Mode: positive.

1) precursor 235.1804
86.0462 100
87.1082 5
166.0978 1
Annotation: Tentative composition C14H23N2O+. Elutes at 31.0 min. Energy setting: 35.

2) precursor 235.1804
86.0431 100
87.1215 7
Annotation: Tentative composition C14H23N2O+. Much of the strong signal is not assigned to this ion. Elutes at 31.8 min. Energy setting: 35.

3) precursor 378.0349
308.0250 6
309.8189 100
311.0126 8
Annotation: Likely inorganic or metal-containing ion. A better scan would help confirm this. Elutes at 31.3 min. Energy setting: 35.

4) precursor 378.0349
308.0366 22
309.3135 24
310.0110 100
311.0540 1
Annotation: Likely inorganic or metal-containing ion. A better scan would help confirm this. Elutes at 30.6 min. Energy setting: 35.

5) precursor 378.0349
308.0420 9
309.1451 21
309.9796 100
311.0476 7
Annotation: Likely inorganic or metal-containing ion. Elutes at 30.0 min. Energy setting: 35.

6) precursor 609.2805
195.1269 17
196.0509 5
224.1923 3
236.2212 6
366.3096 11
368.2656 8
369.2930 9
397.2316 65 C20H33N2O6+
398.2601 100
435.3959 5
436.3064 12
437.2708 11 C28H37O4+
448.2071 65
449.2558 97
577.3298 6
578.3265 32
592.2805 4
593.3161 3
Annotation: [M+H]+ of C33H40N2O9; best candidate, uncertain: Reserpine, COC(=O)C1C2CC3c4[nH]c5cc(OC)ccc5c4CCN3CC2CC(OC(=O)c2cc(OC)c(OC)c(OC)c2)C1OC. A better scan would help confirm this. Elutes at 30.4 min. Energy setting: 35.
Possible structures for C33H40N2O9 [M+H]+ (probability): 52% Reserpine, COC(=O)C1C2CC3c4[nH]c5cc(OC)ccc5c4CCN3CC2CC(OC(=O)c2cc(OC)c(OC)c(OC)c2)C1OC; 23% Methoserpidine, COC(=O)C1C2CC3c4[nH]c5ccc(OC)cc5c4CCN3CC2CC(OC(=O)c2cc(OC)c(OC)c(OC)c2)C1OC; 25% not listed

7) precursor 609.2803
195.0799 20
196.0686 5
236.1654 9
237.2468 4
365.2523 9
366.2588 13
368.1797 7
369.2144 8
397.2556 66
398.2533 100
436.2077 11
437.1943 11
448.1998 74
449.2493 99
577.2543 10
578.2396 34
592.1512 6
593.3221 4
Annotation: Tentative composition C33H41N2O9+. A better scan would help confirm this. Elutes at 31.2 min. Energy setting: 35.

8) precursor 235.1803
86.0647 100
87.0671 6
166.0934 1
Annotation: Tentative composition C14H23N2O+. Much of the strong signal is not assigned to this ion. Elutes at 31.9 min. Energy setting: 35.

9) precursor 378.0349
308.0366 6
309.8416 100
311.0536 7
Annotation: Likely inorganic or metal-containing ion. A better scan would help confirm this. Elutes at 30.1 min. Energy setting: 35.

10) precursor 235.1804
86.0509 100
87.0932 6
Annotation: Tentative composition C14H23N2O+. Much of the strong signal is not assigned to this ion. Elutes at 30.1 min. Energy setting: 35.

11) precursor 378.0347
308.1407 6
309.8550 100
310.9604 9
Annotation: Likely inorganic or metal-containing ion. A better scan would help confirm this. Elutes at 31.2 min. Energy setting: 35.

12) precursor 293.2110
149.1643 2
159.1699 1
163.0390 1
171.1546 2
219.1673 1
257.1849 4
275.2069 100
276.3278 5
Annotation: Composition C18H29O3+; not identified further. A better scan would help confirm this. Much of the strong signal is not assigned to this ion. Elutes at 30.0 min. Energy setting: 35.

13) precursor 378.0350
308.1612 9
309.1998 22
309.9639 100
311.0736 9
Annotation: Likely inorganic or metal-containing ion. A better scan would help confirm this. Elutes at 31.5 min. Energy setting: 35.

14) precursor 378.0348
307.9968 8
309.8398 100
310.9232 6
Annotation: Likely inorganic or metal-containing ion. A better scan would help confirm this. Elutes at 31.6 min. Energy setting: 35.

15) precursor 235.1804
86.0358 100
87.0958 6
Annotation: Tentative composition C14H23N2O+. Much of the strong signal is not assigned to this ion. Elutes at 30.3 min. Energy setting: 35.

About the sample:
Listed for the study as a whole: Jatropha curcas, blank sample
Acquired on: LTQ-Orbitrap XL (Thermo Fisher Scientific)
This injection: isolate: KDRI2022_SE15_JC0003; organism: Jatropha curcas; tissue: fruit
Project: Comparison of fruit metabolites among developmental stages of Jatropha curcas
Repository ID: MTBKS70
